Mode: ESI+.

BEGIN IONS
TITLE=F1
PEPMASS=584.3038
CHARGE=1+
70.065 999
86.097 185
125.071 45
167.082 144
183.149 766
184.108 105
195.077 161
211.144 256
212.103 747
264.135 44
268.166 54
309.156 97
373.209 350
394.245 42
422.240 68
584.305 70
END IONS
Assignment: Fragments with one fitting formula: 167.082 C8H11N2O2+, 86.097 C5H12N+, 70.065 C4H8N+. Commonly read as 86.097 (leucine or isoleucine immonium), 70.065 (proline immonium), though other structures fit. Candidate ion formulas, none certain: C25H42N7O9+ (score 0.35, explains 100%). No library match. Retention time: 3.2 min.

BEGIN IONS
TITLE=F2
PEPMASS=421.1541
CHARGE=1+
70.066 130 C4H8N+
86.097 51 C5H12N+
104.053 48 C4H10NS+
150.058 41 C5H12NO2S+
157.076 588 C10H9N2+
181.076 150
185.071 375
211.087 45
227.082 209
255.077 999
272.103 145 C14H14N3O3+
END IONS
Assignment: Tentative composition C19H25N4O5S+. Retention time: 3.1 min.

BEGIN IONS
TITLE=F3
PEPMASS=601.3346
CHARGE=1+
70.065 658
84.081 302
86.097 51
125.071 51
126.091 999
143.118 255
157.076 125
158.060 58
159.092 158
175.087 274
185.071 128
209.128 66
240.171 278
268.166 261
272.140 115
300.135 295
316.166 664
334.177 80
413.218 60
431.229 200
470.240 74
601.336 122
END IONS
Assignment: Fragments with one fitting formula: 159.092 C10H11N2+, 157.076 C10H9N2+, 143.118 C7H15N2O+, 126.091 C7H12NO+, 125.071 C6H9N2O+, 86.097 C5H12N+, 84.081 C5H10N+, 70.065 C4H8N+. Commonly read as 159.092 (tryptophan immonium), 84.081 (lysine or pipecolate immonium), 70.065 (proline immonium), though other structures fit. Candidate ion formulas, none certain: C30H45N6O7+ (score 0.44, explains 100%). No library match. Retention time: 2.9 min.

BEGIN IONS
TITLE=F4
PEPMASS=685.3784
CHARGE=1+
70.066 596 C4H8N+
72.081 156 C4H10N+
84.045 69 C4H6NO+
84.081 95 C5H10N+
86.097 999 C5H12N+
102.055 98 C4H8NO2+
120.081 128 C8H10N+
129.102 72 C6H13N2O+
173.128 67 C8H17N2O2+
185.165 85 C10H21N2O+
197.128 45 C10H17N2O2+
215.139 362 C10H19N2O3+
231.098 322 C9H15N2O5+
243.134 699 C11H19N2O4+
356.219 231 C17H30N3O5+
455.288 63
END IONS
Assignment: C31H53N6O11+; most likely C31H52N6O11 as [M+H]+. No structure assigned. Class: Carboxylic acids and derivatives. Retention time: 3.0 min.

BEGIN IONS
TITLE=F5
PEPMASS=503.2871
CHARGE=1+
70.066 561 C4H8N+
72.081 139 C4H10N+
84.045 92 C4H6NO+
84.081 120 C5H10N+
86.097 552 C5H12N+
102.055 55 C4H8NO2+
116.071 153 C5H10NO2+
120.081 407 C8H10N+
129.102 83 C6H13N2O+
183.149 93 C10H19N2O+
184.153 61
187.108 105 C8H15N2O3+
190.123 999 C12H16NO+
289.191 265 C17H25N2O2+
315.083 42
317.186 156 C18H25N2O3+
388.223 106 C21H30N3O4+
END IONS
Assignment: Tentatively Probestin, CC(C)CC(NC(=O)C(O)C(N)Cc1ccccc1)C(=O)N1CCCC1C(=O)N1CCCC1C(=O)O or a related isomer (C26H38N4O6, [M+H]+). Retention time: 2.9 min.
Possible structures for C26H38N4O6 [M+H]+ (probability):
  Probestin, CC(C)CC(NC(=O)C(O)C(N)Cc1ccccc1)C(=O)N1CCCC1C(=O)N1CCCC1C(=O)O: 68%
  other: 32%

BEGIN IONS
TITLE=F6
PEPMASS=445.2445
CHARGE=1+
70.065 488 C4H8N+
72.081 122 C4H10N+
84.081 543 C5H10N+
86.097 226 C5H12N+
110.071 58 C5H8N3+
116.071 999 C5H10NO2+
120.081 100 C8H10N+
128.071 51 C6H10NO2+
132.081 189 C9H10N+
134.096 191 C9H12N+
155.082 44 C7H11N2O2+
181.134 141 C10H17N2O+
187.108 599 C8H15N2O3+
199.108 42 C9H15N2O3+
203.154 397 C13H19N2+
231.149 742 C14H19N2O+
252.171 69 C13H22N3O2+
259.144 655 C15H19N2O2+
330.181 124 C18H24N3O3+
END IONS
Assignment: Tentative composition C23H33N4O5+. Retention time: 3.0 min.

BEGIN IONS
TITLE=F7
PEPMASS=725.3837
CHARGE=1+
70.065 999 C4H8N+
84.081 49 C5H10N+
86.097 150 C5H12N+
136.076 41 C8H10NO+
167.082 123 C8H11N2O2+
183.149 522 C10H19N2O+
184.108 114 C8H14N3O2+
189.124 57 C8H17N2O3+
195.077 109 C9H11N2O3+
201.123 95 C9H17N2O3+
211.144 273 C11H19N2O2+
212.103 725 C9H14N3O3+
286.176 719 C13H24N3O4+
309.156 74 C14H21N4O4+
422.241 87 C20H32N5O5+
497.272 275
END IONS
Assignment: Tentative composition C32H53N8O11+. Retention time: 2.9 min.

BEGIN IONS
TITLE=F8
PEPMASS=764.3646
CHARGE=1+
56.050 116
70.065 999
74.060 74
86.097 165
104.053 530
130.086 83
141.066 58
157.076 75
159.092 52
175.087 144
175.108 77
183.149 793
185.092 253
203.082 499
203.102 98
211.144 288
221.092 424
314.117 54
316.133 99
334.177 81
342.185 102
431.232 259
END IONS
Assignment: Fragments with one fitting formula: 159.092 C10H11N2+, 157.076 C10H9N2+, 141.066 C6H9N2O2+, 130.086 C6H12NO2+, 86.097 C5H12N+, 74.060 C3H8NO+, 70.065 C4H8N+, 56.050 C3H6N+. Commonly read as 86.097 (leucine or isoleucine immonium), 70.065 (proline immonium), though other structures fit. No formula scored well. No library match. Retention time: 3.1 min.

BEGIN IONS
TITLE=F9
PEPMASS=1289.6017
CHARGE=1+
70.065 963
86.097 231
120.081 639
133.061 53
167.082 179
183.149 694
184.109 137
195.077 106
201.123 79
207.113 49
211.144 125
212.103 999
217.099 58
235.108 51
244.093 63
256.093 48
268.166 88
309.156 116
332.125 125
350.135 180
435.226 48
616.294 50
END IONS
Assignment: Fragments with one fitting formula: 167.082 C8H11N2O2+, 120.081 C8H10N+, 86.097 C5H12N+, 70.065 C4H8N+. Commonly read as 120.081 (phenylalanine immonium), 86.097 (leucine or isoleucine immonium), 70.065 (proline immonium), though other structures fit. No formula scored well. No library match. Retention time: 3.1 min.

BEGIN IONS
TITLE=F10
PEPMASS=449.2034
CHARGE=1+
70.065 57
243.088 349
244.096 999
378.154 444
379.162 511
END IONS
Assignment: Fragments with one fitting formula: 70.065 C4H8N+. Candidate ion formulas, none certain: C21H29N4O7+ (score 0.46, explains 100%). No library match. Retention time: 3.1 min.

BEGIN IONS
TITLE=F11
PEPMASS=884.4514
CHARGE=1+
70.065 626 C4H8N+
86.097 147 C5H12N+
120.081 450 C8H10N+
167.082 141 C8H11N2O2+
183.149 372 C10H19N2O+
184.108 122 C8H14N3O2+
195.077 89 C9H11N2O3+
201.123 59 C9H17N2O3+
211.144 97 C11H19N2O2+
212.103 999 C9H14N3O3+
217.098 47 C12H13N2O2+
309.156 170 C14H21N4O4+
332.125 74
350.135 102 C16H20N3O6+
394.245 86
422.240 112
END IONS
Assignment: Tentative composition C42H62N9O12+. This ion alone may not settle the call. Retention time: 3.2 min.

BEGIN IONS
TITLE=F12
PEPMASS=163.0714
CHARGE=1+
60.045 280 C2H6NO+
88.039 111 C3H6NO2+ (C2H5NO2 lost)
106.050 999 C3H8NO3+ (C2H3NO lost)
116.034 118 C4H6NO3+ (CH5NO lost)
145.061 173 C5H9N2O3+ (H2O lost)
END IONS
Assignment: [M+H]+ of C5H10N2O4; probably Glycyl-serine, NCC(=O)NC(CO)C(=O)O or a near isomer. Retention time: 3.2 min.
Possible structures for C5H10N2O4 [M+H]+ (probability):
  Glycyl-serine, NCC(=O)NC(CO)C(=O)O: 78%
  other: 22%

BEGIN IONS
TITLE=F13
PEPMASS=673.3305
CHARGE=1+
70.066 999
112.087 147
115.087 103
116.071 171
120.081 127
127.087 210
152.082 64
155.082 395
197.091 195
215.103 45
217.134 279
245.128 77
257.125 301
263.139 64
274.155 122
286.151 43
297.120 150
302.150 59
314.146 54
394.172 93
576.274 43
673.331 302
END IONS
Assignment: Fragments with one fitting formula: 155.082 C7H11N2O2+, 152.082 C7H10N3O+, 127.087 C6H11N2O+, 120.081 C8H10N+, 116.071 C5H10NO2+, 115.087 C5H11N2O+, 112.087 C5H10N3+, 70.066 C4H8N+. Commonly read as 70.066 (proline immonium), though other structures fit. No formula scored well. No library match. Retention time: 2.9 min.

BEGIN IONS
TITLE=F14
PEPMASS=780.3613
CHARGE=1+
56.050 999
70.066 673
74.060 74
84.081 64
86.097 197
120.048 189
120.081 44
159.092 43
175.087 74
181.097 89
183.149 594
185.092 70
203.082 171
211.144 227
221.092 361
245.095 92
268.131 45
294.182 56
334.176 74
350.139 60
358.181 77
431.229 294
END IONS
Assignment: Fragments with one fitting formula: 86.097 C5H12N+, 84.081 C5H10N+, 74.060 C3H8NO+, 70.066 C4H8N+, 56.050 C3H6N+. Commonly read as 86.097 (leucine or isoleucine immonium), 70.066 (proline immonium), though other structures fit. No formula scored well. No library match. Retention time: 3.0 min.

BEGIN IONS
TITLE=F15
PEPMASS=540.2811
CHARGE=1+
55.055 52 C4H7+
70.065 478 C4H8N+
72.081 999 C4H10N+
84.081 84 C5H10N+
86.097 283 C5H12N+
96.081 96 C6H10N+
116.071 89 C5H10NO2+
120.081 286 C8H10N+
125.108 48 C7H13N2+
146.096 58 C10H12N+
153.102 300 C8H13N2O+
181.097 403 C9H13N2O2+
201.102 162 C12H13N2O+
213.124 409 C10H17N2O3+
215.139 76 C10H19N2O3+
243.151 47
300.171 845 C17H22N3O2+
328.166 205 C18H22N3O3+
397.224 113 C22H29N4O3+
425.218 79 C23H29N4O4+
540.281 55 C28H38N5O6+ (precursor)
END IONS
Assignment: Tentative composition C28H38N5O6+. Retention time: 2.9 min.

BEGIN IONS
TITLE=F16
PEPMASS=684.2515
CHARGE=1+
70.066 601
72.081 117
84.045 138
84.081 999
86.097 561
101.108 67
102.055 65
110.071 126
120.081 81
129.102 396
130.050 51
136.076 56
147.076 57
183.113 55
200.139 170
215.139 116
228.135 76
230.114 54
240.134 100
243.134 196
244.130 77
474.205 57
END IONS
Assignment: Fragments with one fitting formula: 147.076 C5H11N2O3+, 136.076 C8H10NO+, 130.050 C5H8NO3+, 129.102 C6H13N2O+, 120.081 C8H10N+, 110.071 C5H8N3+, 102.055 C4H8NO2+, 101.108 C5H13N2+, 86.097 C5H12N+, 84.081 C5H10N+, 84.045 C4H6NO+, 72.081 C4H10N+, 70.066 C4H8N+. Commonly read as 86.097 (leucine or isoleucine immonium), 84.081 (lysine or pipecolate immonium), 70.066 (proline immonium), though other structures fit. Candidate ion formulas, none certain: C32H38N5O12+ (score 0.12, explains 100%). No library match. Retention time: 2.8 min.

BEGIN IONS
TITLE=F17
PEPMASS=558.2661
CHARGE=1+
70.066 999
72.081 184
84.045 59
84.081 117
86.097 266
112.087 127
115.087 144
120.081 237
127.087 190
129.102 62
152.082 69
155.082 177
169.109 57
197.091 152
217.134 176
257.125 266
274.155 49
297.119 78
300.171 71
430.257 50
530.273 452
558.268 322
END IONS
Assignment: Mass differences fit CO to 530.273. Fragments with one fitting formula: 169.109 C7H13N4O+, 155.082 C7H11N2O2+, 152.082 C7H10N3O+, 129.102 C6H13N2O+, 127.087 C6H11N2O+, 120.081 C8H10N+, 115.087 C5H11N2O+, 112.087 C5H10N3+, 86.097 C5H12N+, 84.081 C5H10N+, 84.045 C4H6NO+, 72.081 C4H10N+, 70.066 C4H8N+. Commonly read as 120.081 (phenylalanine immonium), 86.097 (leucine or isoleucine immonium), 70.066 (proline immonium), though other structures fit. No formula scored well. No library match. Retention time: 2.9 min.

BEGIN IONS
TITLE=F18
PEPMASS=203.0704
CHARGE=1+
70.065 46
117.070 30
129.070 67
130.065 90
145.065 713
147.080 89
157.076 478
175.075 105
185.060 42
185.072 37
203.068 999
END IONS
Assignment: Mass differences fit CO to 175.075. Fragments with one fitting formula: 157.076 C10H9N2+, 130.065 C9H8N+, 129.070 C10H9+, 70.065 C4H8N+. No formula scored well. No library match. Retention time: 2.7 min.

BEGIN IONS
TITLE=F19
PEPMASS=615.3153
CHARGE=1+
70.065 205 C4H8N+
84.081 229 C5H10N+
86.097 112 C5H12N+
126.091 999 C7H12NO+
143.118 275 C7H15N2O+
171.055 101 C10H7N2O+
209.129 114 C11H17N2O2+
226.155 46 C11H20N3O2+
240.171 292 C12H22N3O2+
268.166 201 C13H22N3O3+
284.140 312 C16H18N3O2+
330.145 243 C17H20N3O4+
END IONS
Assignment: Tentative composition C33H44N4NaO6+. The call may need more than this one scan. Retention time: 2.9 min.
Possible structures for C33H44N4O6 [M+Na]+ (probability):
  Urobilinogen, CCC1=C(C)C(Cc2[nH]c(Cc3[nH]c(CC4NC(=O)C(C)=C4CC)c(C)c3CCC(=O)O)c(CCC(=O)O)c2C)NC1=O: 35%
  CCC1=C(C)C(Cc2[nH]c(Cc3[nH]c(CC4NC(=O)C(CC)=C4C)c(C)c3CCC(=O)O)c(CCC(=O)O)c2C)NC1=O: 6%
  other: 59%

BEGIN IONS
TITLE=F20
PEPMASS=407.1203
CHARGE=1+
70.065 182 C4H8N+
72.081 86 C4H10N+
81.034 99 C5H5O+
84.045 60 C4H6NO+
84.081 116 C5H10N+
86.097 220 C5H12N+
120.081 68 C8H10N+
126.055 65 C6H8NO2+
129.102 59 C6H13N2O+
138.055 56 C7H8NO2+
204.087 41 C8H14NO5+
246.051 41 C11H8N3O4+
273.062 999 C12H9N4O4+
389.109 100 C17H17N4O7+ (H2O lost)
407.120 590 C17H19N4O8+ (precursor)
END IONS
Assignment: Tentatively O=c1nc2n(CC(O)C(O)C(O)CO)c3cc4c(cc3nc-2c(=O)[nH]1)OCCO4 or a related isomer (C17H18N4O8, [M+H]+). Class: Pteridines and derivatives. Retention time: 2.7 min.

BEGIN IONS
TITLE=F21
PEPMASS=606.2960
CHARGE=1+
70.065 422 C4H8N+
72.081 128 C4H10N+
116.071 150 C5H10NO2+
120.081 67 C8H10N+
166.086 400 C9H12NO2+
213.124 999 C10H17N2O3+
217.134 92 C13H17N2O+
230.085 64 C10H16NO3S+
245.129 117 C14H17N2O2+
247.111 205
360.192 160
394.180 65
END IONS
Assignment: C29H44N5O7S+; most likely C29H43N5O7S as [M+H]+. No structure assigned. Class: Polypeptides. Retention time: 3.2 min.

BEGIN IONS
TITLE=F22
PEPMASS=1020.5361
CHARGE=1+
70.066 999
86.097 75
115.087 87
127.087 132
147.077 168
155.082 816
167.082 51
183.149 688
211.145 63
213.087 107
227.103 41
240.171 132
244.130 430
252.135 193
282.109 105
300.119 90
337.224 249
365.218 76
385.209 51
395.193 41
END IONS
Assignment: Fragments with one fitting formula: 167.082 C8H11N2O2+, 155.082 C7H11N2O2+, 147.077 C5H11N2O3+, 127.087 C6H11N2O+, 115.087 C5H11N2O+, 86.097 C5H12N+, 70.066 C4H8N+. Commonly read as 70.066 (proline immonium), though other structures fit. No formula scored well. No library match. Retention time: 2.9 min.

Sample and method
Study organism: Bacteria
Mass spectrometer: Q Exactive
Study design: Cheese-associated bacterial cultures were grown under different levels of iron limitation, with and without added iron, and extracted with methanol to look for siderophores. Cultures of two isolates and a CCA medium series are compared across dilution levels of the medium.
Sample: treatment: iron added; strain: JB182
Title: Cheese culture extracts 20190516
Keywords: cheese, bacteria, siderophore
